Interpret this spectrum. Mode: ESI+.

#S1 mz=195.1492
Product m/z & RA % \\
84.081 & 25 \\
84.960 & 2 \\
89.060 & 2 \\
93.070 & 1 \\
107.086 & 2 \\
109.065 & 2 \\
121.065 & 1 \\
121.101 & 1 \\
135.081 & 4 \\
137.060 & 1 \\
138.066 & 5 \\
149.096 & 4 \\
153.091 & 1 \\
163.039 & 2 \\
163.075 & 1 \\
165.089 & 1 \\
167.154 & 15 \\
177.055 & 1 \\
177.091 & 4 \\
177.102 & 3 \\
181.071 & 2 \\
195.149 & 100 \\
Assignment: Precursor loses CO to 167.154. Ion formula probably C11H19N2O+. Estimated probability 0.63. RT 11.1 min.

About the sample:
Mass spectrometer: Q Exactive HF
Study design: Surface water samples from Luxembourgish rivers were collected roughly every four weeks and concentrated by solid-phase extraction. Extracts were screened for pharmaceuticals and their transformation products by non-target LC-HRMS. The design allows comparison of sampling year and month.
Sample: setting: river, Luxembourg monitoring; material: river surface water; extract: solid-phase extraction (HLB disk), acetonitrile/water 10:90; method: LC-HRMS Q Exactive HF, positive mode
Data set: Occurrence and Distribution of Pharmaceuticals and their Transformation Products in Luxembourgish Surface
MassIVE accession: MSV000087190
